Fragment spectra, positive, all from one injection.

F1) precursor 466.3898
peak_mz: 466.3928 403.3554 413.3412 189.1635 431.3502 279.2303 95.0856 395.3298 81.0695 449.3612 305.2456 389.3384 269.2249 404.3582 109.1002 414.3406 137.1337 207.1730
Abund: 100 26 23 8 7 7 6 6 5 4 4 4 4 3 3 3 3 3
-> Precursor loses NH3 to 449.3612. Formula candidates: C28H52NO4+ (score 0.82, explains 70%). Under C28H52NO4+: peaks explained: 449.3612 C28H49O4+, 431.3502 C28H47O3+, 413.3412 C28H45O2+, 403.3554 C27H47O2+, 395.3298 C28H43O+, 305.2456 C20H33O2+, 279.2303 C18H31O2+, 207.1730 C14H23O+, 189.1635 C14H21+, 109.1002 C8H13+, 95.0856 C7H11+, 81.0695 C6H9+. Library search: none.

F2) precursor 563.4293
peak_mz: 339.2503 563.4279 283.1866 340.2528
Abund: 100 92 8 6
label: [C18H36NaO4+] [precursor] [C14H28NaO4+] -
-> Tentative composition C32H60NaO6+. Estimated probability 0.59.

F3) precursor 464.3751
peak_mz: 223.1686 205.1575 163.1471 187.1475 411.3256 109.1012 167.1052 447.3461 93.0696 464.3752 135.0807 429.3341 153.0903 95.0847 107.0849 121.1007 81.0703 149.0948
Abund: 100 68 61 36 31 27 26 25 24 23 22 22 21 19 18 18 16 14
label: [C14H23O2+] [C14H21O+] [C12H19+] [C14H19+] [C28H43O2+] [C8H13+] - [C28H47O4+] [C7H9+] [precursor] [C9H11O+] [C28H45O3+] [C9H13O2+] [C7H11+] [C8H11+] [C9H13+] [C6H9+] [C10H13O+]
-> C28H50NO4+; most likely C28H46O4 as [M+NH4]+. No structure assigned. Estimated probability 0.84.

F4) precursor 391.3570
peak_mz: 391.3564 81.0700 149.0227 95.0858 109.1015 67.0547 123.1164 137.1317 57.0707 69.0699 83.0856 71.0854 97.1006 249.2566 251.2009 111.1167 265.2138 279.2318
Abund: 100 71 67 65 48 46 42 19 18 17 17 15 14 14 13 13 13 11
label: [precursor] [C6H9+] - [C7H11+] [C8H13+] [C5H7+] [C9H15+] [C10H17+] [C4H9+] [C5H9+] [C6H11+] [C5H11+] [C7H13+] [C18H33+] [C16H27O2+] [C8H15+] - [C18H31O2+]
-> C26H47O2+; most likely C26H46O2 as [M+H]+. No structure assigned. Estimated probability 0.88.

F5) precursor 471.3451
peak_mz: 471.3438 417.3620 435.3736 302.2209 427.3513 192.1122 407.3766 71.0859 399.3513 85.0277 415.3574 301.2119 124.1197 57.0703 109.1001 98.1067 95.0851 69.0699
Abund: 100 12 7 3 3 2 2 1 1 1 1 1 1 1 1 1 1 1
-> Small ions: 95.0851 C7H11+, 85.0277 C4H5O2+, 71.0859 C5H11+, 69.0699 C5H9+, 57.0703 C4H9+. No confident formula. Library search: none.

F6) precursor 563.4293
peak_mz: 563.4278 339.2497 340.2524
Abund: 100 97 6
label: [precursor] [C18H36NaO4+] -
-> Tentative composition C32H60NaO6+. Estimated probability 0.59.

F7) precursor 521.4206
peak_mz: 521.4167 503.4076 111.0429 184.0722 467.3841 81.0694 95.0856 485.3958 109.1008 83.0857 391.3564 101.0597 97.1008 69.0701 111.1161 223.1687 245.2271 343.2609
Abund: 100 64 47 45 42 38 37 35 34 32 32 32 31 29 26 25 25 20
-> Precursor loses H2O to 503.4076. Small ions: 111.1161 C8H15+, 109.1008 C8H13+, 101.0597 C5H9O2+, 97.1008 C7H13+, 95.0856 C7H11+, 83.0857 C6H11+, 81.0694 C6H9+, 69.0701 C5H9+. No confident formula. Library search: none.

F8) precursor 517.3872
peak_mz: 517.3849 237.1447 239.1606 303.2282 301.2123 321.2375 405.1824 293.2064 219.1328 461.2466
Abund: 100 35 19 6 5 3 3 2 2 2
label: [precursor] [C12H22NaO3+] [C12H24NaO3+] [C18H32NaO2+] [C18H30NaO2+] - - - - -
-> Tentative composition C30H54NaO5+. Estimated probability 0.57.

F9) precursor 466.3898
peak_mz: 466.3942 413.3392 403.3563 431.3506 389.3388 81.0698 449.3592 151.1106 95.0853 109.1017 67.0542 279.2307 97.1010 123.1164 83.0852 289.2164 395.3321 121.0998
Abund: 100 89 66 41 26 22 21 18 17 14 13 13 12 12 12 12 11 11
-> Precursor loses H2O + NH3 to 431.3506. Small ions: 123.1164 C9H15+, 97.1010 C7H13+, 95.0853 C7H11+, 83.0852 C6H11+, 81.0698 C6H9+, 67.0542 C5H7+. Formula candidates: C28H52NO4+ (score 0.47, explains 74%). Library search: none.

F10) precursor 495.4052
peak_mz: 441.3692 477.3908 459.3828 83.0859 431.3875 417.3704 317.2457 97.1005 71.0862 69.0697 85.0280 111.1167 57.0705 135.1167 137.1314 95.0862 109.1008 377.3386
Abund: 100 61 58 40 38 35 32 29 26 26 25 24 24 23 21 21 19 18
label: - [C30H53O4+] [C30H51O3+] [C6H11+] [C29H51O2+] [C28H49O2+] - [C7H13+] [C5H11+] [C5H9+] [C4H5O2+] [C8H15+] [C4H9+] [C10H15+] [C10H17+] [C7H11+] [C8H13+] -
-> Tentative composition C30H55O5+. Estimated probability 0.53.

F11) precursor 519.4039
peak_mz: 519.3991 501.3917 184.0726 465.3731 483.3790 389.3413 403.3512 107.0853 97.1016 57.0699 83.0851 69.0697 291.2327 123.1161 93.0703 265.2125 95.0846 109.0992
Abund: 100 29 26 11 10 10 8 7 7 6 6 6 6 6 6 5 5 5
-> Precursor loses H2O to 501.3917. Small ions: 123.1161 C9H15+, 107.0853 C8H11+, 97.1016 C7H13+, 95.0846 C7H11+, 93.0703 C7H9+, 83.0851 C6H11+, 69.0697 C5H9+, 57.0699 C4H9+. No confident formula. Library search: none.

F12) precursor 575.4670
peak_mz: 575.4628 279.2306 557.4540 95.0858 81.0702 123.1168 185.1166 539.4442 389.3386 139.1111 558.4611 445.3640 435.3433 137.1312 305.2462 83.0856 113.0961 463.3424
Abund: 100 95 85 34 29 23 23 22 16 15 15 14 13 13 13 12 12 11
label: [precursor] [C18H31O2+] [C36H61O4+] [C7H11+] [C6H9+] [C9H15+] [C10H17O3+] [C36H59O3+] - [C9H15O+] [C36H62O4+•] - - [C10H17+] [C20H33O2+] [C6H11+] [C7H13O+] [C28H47O5+]
-> Tentative composition C36H63O5+. The call may need more than this one scan. Estimated probability 0.59.

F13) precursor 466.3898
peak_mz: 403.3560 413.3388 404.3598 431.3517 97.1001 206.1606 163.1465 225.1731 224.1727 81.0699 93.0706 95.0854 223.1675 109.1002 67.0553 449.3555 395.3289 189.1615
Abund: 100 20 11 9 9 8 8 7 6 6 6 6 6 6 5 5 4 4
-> Formula candidates: C28H52NO4+ (score 0.71, explains 45%). Under C28H52NO4+: fragments: 431.3517 C28H47O3+, 413.3388 C28H45O2+, 403.3560 C27H47O2+, 395.3289 C28H43O+, 109.1002 C8H13+, 97.1001 C7H13+, 95.0854 C7H11+, 93.0706 C7H9+, 81.0699 C6H9+. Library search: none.

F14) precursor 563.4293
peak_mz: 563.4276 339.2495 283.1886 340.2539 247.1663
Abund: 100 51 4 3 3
label: [precursor] [C18H36NaO4+] [C16H27O4+] - [C14H24NaO2+]
-> Tentative composition C32H60NaO6+. Estimated probability 0.59.

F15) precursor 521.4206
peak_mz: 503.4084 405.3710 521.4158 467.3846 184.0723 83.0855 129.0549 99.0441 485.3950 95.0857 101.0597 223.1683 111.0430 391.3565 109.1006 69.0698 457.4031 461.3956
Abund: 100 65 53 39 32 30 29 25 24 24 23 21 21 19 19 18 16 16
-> Precursor loses H2O to 503.4084, CH2O2 + H2O to 457.4031. Small ions: 129.0549 C6H9O3+, 109.1006 C8H13+, 101.0597 C5H9O2+, 99.0441 C5H7O2+, 95.0857 C7H11+, 83.0855 C6H11+, 69.0698 C5H9+. No confident formula. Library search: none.

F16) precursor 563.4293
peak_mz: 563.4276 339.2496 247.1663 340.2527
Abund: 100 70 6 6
label: [precursor] [C18H36NaO4+] [C14H24NaO2+] -
-> Tentative composition C32H60NaO6+. Estimated probability 0.59.

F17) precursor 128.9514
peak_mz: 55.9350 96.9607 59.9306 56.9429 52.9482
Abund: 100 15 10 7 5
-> Likely inorganic or metal-containing ion. Estimated probability 0.80.

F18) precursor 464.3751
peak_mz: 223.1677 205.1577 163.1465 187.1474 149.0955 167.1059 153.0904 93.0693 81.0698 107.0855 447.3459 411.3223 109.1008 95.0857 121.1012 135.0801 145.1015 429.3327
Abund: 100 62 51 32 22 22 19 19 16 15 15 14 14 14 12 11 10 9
label: [C14H23O2+] [C14H21O+] - [C14H19+] [C10H13O+] [C10H15O2+] [C9H13O2+] [C7H9+] [C6H9+] [C8H11+] [C28H47O4+] - [C8H13+] [C7H11+] [C9H13+] [C9H11O+] [C11H13+] -
-> C28H50NO4+; most likely C28H46O4 as [M+NH4]+. No structure assigned. Estimated probability 0.85.

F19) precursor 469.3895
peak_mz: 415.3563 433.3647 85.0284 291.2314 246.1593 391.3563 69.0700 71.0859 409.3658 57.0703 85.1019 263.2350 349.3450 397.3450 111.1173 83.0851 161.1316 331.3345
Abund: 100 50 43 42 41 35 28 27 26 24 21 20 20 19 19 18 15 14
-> Precursor loses 3 H2O to 415.3563. Formula candidates: C28H53O5+ (score 0.52, explains 75%). The first would be C28H52O5 as [M+H]+. Under C28H53O5+: fragment formulas: 433.3647 C28H49O3+, 415.3563 C28H47O2+, 409.3658 C26H49O3+, 397.3450 C28H45O+, 391.3563 C26H47O2+, 349.3450 C24H45O+, 331.3345 C24H43+, 161.1316 C12H17+, 111.1173 C8H15+, 85.1019 C6H13+, 85.0284 C4H5O2+, 83.0851 C6H11+, 71.0859 C5H11+, 69.0700 C5H9+, 57.0703 C4H9+. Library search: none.

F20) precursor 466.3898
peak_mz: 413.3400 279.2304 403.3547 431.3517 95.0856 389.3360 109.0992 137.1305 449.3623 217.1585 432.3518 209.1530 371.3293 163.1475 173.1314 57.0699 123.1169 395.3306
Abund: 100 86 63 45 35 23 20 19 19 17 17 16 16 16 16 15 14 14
label: [C28H45O2+] [C18H31O2+] [C27H47O2+] [C28H47O3+] [C7H11+] - - - [C28H49O4+] [C15H21O+] - [C13H21O2+] [C26H43O+] [C12H19+] [C13H17+] [C4H9+] [C9H15+] [C28H43O+]
-> Tentative composition C28H52NO4+. Estimated probability 0.67.

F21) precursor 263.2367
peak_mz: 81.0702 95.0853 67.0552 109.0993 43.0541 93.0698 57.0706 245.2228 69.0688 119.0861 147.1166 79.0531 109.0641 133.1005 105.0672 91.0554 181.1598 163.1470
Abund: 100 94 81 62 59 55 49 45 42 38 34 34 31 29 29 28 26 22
label: [C6H9+] [C7H11+] - - [C3H7+] [C7H9+] [C4H9+] - [C5H9+] [C9H11+] [C11H15+] [C6H7+] [C7H9O+] [C10H13+] - - - [C12H19+]
-> Ion formula C18H31O+; adduct and structure open. Estimated probability 1.00.

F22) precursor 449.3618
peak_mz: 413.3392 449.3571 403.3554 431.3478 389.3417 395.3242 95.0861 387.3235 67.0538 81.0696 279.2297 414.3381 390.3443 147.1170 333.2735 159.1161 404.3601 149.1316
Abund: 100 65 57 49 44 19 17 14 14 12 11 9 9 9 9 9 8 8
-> Precursor loses 2 H2O to 413.3392, CH2O2 to 403.3554. Small ions: 159.1161 C12H15+, 149.1316 C11H17+, 147.1170 C11H15+, 81.0696 C6H9+, 67.0538 C5H7+. No confident formula. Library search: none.

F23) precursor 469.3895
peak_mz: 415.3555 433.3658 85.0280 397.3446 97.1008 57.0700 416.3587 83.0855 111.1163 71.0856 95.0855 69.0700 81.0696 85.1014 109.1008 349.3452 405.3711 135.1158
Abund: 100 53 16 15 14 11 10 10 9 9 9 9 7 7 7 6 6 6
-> Formula candidates: C28H53O5+ (score 0.74, explains 89%). The first would be C28H52O5 as [M+H]+. Under C28H53O5+: assigned ions: 433.3658 C28H49O3+, 415.3555 C28H47O2+, 405.3711 C27H49O2+, 397.3446 C28H45O+, 349.3452 C24H45O+, 135.1158 C10H15+, 111.1163 C8H15+, 109.1008 C8H13+, 97.1008 C7H13+, 95.0855 C7H11+, 85.1014 C6H13+, 85.0280 C4H5O2+, 83.0855 C6H11+, 81.0696 C6H9+, 71.0856 C5H11+, 69.0700 C5H9+, 57.0700 C4H9+. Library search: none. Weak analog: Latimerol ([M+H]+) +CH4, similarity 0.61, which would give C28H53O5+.

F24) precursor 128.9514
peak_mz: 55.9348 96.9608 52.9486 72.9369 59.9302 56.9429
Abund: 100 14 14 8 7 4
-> Likely inorganic or metal-containing ion. Estimated probability 0.80.

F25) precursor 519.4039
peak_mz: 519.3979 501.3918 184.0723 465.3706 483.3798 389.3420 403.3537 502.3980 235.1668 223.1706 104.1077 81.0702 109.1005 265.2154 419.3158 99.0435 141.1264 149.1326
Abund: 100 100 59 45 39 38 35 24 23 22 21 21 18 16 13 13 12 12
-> Precursor loses H2O to 501.3918, 3 H2O to 465.3706. Small ions: 149.1326 C11H17+, 109.1005 C8H13+, 81.0702 C6H9+. No confident formula. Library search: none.

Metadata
Organism: Homo sapiens
Acquired on: 6545 Q-TOF LC/MS
Study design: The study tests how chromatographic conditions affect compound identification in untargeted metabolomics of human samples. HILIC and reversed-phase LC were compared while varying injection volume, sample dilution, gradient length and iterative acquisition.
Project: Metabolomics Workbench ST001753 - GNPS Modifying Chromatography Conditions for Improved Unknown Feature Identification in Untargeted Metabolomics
Keywords: GNPS
